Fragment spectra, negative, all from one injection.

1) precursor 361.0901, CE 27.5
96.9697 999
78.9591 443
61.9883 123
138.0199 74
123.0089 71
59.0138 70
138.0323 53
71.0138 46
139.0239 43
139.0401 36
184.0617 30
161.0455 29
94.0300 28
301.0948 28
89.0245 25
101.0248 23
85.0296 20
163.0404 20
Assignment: Best ion formula, uncertain: C11H22O11P-.
Peak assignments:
m/z 59.0138 C2H3O2-
m/z 71.0138 C3H3O2-
m/z 78.9591 O3P-
m/z 96.9697 H2O4P-

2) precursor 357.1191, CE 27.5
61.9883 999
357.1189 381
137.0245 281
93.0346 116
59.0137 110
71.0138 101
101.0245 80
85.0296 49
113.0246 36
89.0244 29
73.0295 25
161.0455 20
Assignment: Small ions: 101.0245 C4H5O3-, 93.0346 C6H5O-, 71.0138 C3H3O2-, 59.0137 C2H3O2-.

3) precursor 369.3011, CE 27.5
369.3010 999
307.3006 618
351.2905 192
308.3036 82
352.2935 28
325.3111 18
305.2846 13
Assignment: [M-H]- of C22H42O4; probably Docosanedioate, O=C(O)CCCCCCCCCCCCCCCCCCCCC(=O)O or a near isomer. Likely class: Fatty Acyls.
Peak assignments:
m/z 307.3006 C21H39O- (CH2O3 lost)
m/z 351.2905 C22H39O3- (H2O lost)
m/z 369.3010 C22H41O4- (precursor)
Structure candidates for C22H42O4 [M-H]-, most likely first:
75% Docosanedioate, O=C(O)CCCCCCCCCCCCCCCCCCCCC(=O)O
25% something else

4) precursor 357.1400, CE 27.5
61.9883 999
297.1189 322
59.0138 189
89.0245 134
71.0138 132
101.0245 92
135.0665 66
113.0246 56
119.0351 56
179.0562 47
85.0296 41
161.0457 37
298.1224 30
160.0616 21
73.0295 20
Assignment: The ion is C13H25O11-. Much of the strong signal is not assigned to this ion.

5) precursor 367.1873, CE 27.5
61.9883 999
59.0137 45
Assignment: Best ion formula, uncertain: C18H27N2O6-.
Peak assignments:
m/z 59.0137 C2H3O2-

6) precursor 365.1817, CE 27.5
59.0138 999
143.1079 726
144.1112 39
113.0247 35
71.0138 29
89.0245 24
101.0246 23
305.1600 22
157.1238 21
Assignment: C16H29O9-; most likely C14H26O7 as [M+CH3COO]-. No structure assigned.
Peak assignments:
m/z 59.0138 C2H3O2-
m/z 143.1079 C8H15O2-

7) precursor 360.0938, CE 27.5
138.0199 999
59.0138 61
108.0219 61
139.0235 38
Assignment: Tentatively p-Nitrophenyl-alpha-galactopyranoside, O=[N+]([O-])c1ccc(OC2OC(CO)C(O)C(O)C2O)cc1 or a related isomer (C12H15NO8, [M+CH3COO]-).
Peak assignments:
m/z 59.0138 C2H3O2-
m/z 138.0199 C6H4NO3-
Structure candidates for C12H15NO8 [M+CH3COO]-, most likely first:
52% p-Nitrophenyl-alpha-galactopyranoside, O=[N+]([O-])c1ccc(OC2OC(CO)C(O)C(O)C2O)cc1
24% O=[N+]([O-])c1ccccc1OC1OC(CO)C(O)C(O)C1O
24% something else

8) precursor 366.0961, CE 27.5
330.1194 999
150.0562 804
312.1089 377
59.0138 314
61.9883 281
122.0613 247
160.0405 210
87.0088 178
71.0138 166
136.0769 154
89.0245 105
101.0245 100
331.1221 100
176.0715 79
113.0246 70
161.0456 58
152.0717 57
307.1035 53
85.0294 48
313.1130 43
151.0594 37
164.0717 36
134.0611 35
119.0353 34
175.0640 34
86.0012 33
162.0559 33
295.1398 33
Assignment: Best ion formula, uncertain: C14H21ClNO8-.
Peak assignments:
m/z 59.0138 C2H3O2-
m/z 71.0138 C3H3O2-
m/z 85.0294 C4H5O2-
m/z 87.0088 C3H3O3-
m/z 89.0245 C3H5O3-
m/z 101.0245 C4H5O3-
m/z 113.0246 C5H5O3-
m/z 122.0613 C7H8NO-
m/z 136.0769 C8H10NO-
m/z 150.0562 C8H8NO2-
m/z 152.0717 C8H10NO2-
m/z 160.0405 C9H6NO2-
m/z 176.0715 C10H10NO2-
m/z 312.1089 C14H18NO7- (H3ClO lost)
m/z 330.1194 C14H20NO8- (HCl lost)

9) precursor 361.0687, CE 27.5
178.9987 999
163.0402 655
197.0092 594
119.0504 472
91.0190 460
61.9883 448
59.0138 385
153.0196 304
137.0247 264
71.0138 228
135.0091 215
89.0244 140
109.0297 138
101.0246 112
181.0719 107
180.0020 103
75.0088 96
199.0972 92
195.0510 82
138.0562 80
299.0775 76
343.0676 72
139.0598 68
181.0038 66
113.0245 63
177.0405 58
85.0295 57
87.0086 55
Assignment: Formula candidates: C16H13N2O8-, score 0.12. Small ions: 138.0562 C7H8NO2-, 113.0245 C5H5O3-, 109.0297 C6H5O2-, 101.0246 C4H5O3-, 89.0244 C3H5O3-, 87.0086 C3H3O3-, 85.0295 C4H5O2-, 75.0088 C2H3O3-, 71.0138 C3H3O2-, 59.0138 C2H3O2-.

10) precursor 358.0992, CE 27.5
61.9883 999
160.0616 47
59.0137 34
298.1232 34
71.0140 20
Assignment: Formula candidates: C11H20NO12-, score 0.83.

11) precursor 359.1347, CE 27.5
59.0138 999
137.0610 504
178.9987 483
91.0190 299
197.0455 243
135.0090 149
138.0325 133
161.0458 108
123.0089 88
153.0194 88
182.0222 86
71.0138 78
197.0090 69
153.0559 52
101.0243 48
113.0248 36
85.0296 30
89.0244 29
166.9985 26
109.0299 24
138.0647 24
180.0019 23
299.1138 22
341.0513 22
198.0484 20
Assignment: Tentatively OCCc1ccc(OC2OC(CO)C(O)C(O)C2O)cc1 or a related isomer (C14H20O7, [M+CH3COO]-).
Peak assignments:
m/z 59.0138 C2H3O2-
m/z 71.0138 C3H3O2-
m/z 101.0243 C4H5O3-
m/z 137.0610 C8H9O2-
m/z 138.0325 C7H6O3-•
m/z 153.0194 C7H5O4-
m/z 153.0559 C8H9O3-
m/z 161.0458 C6H9O5-
m/z 197.0090 C8H5O6-
m/z 197.0455 C9H9O5-
Structure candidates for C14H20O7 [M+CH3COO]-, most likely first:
63% OCCc1ccc(OC2OC(CO)C(O)C(O)C2O)cc1
37% something else

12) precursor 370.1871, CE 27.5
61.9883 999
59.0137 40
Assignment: Best ion formula, uncertain: C18H28NO7-.
Peak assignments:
m/z 59.0137 C2H3O2-

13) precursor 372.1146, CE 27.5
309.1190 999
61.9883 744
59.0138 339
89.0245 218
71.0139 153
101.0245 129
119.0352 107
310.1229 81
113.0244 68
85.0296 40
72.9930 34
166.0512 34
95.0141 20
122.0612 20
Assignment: Small ions: 119.0352 C4H7O4-, 113.0244 C5H5O3-, 101.0245 C4H5O3-, 89.0245 C3H5O3-, 71.0139 C3H3O2-, 59.0138 C2H3O2-. Possible markers: 89.0245 (lactate).

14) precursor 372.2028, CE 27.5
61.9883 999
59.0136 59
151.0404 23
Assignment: Formula candidates: C18H30NO7-, score 0.79. Small ions: 59.0136 C2H3O2-.

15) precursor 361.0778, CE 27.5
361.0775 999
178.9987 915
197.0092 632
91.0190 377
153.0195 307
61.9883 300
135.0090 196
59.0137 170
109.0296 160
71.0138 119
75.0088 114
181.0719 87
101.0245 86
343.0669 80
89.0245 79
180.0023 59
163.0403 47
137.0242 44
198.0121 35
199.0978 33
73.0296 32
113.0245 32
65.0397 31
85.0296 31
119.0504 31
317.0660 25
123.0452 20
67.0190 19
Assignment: Best ion formula, uncertain: C14H17O11-.
Peak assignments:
m/z 59.0137 C2H3O2-
m/z 71.0138 C3H3O2-
m/z 75.0088 C2H3O3-
m/z 89.0245 C3H5O3-
m/z 101.0245 C4H5O3-
m/z 109.0296 C6H5O2-
m/z 137.0242 C7H5O3-
m/z 153.0195 C7H5O4-
m/z 163.0403 C9H7O3-
m/z 181.0719 C6H13O6-
m/z 197.0092 C8H5O6-
m/z 343.0669 C14H15O10- (H2O lost)
m/z 361.0775 C14H17O11- (precursor)

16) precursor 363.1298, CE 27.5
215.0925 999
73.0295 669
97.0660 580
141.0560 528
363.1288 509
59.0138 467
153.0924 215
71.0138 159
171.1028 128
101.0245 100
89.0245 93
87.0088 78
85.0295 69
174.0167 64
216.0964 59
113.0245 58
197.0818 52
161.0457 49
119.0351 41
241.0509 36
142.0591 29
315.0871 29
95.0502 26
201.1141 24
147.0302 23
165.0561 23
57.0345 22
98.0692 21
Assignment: Best ion formula, uncertain: C15H23O10-.
Peak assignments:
m/z 59.0138 C2H3O2-
m/z 71.0138 C3H3O2-
m/z 73.0295 C3H5O2-
m/z 85.0295 C4H5O2-
m/z 87.0088 C3H3O3-
m/z 89.0245 C3H5O3-
m/z 97.0660 C6H9O-
m/z 101.0245 C4H5O3-
m/z 113.0245 C5H5O3-
m/z 119.0351 C4H7O4-
m/z 141.0560 C7H9O3-
m/z 153.0924 C9H13O2-
m/z 161.0457 C6H9O5-
m/z 171.1028 C9H15O3-
m/z 197.0818 C10H13O4-
m/z 215.0925 C10H15O5-
m/z 363.1288 C15H23O10- (precursor)

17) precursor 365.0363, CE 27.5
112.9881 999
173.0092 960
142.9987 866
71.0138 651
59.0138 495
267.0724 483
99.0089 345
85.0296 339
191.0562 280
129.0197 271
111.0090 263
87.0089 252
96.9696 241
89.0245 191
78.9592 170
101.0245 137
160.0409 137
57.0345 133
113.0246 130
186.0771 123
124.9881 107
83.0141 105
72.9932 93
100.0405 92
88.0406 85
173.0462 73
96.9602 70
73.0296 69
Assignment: Small ions: 142.9987 C5H3O5-, 129.0197 C5H5O4-, 113.0246 C5H5O3-, 111.0090 C5H3O3-, 101.0245 C4H5O3-, 100.0405 C4H6NO2-, 99.0089 C4H3O3-, 89.0245 C3H5O3-, 88.0406 C3H6NO2-, 87.0089 C3H3O3-, 85.0296 C4H5O2-, 83.0141 C4H3O2-, 73.0296 C3H5O2-, 72.9932 C2HO3-, 71.0138 C3H3O2-, 59.0138 C2H3O2-, 57.0345 C3H5O-. Possible markers: 89.0245 (lactate).

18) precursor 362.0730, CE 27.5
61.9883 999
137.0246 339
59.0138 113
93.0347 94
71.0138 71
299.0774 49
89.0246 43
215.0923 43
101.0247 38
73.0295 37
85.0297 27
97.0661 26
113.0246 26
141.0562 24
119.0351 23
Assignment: Formula candidates: C13H16NO11-, score 0.83; C14H20NO6S2-, score 0.17. If C13H16NO11-: fragments: 215.0923 C10H15O5-, 137.0246 C7H5O3-, 93.0347 C6H5O-, 89.0246 C3H5O3-, 71.0138 C3H3O2-, 59.0138 C2H3O2-.

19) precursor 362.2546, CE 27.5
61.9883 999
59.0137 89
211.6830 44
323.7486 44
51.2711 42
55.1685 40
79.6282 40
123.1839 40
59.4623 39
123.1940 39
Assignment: The ion is C18H36NO6-.
Peak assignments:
m/z 59.0137 C2H3O2-
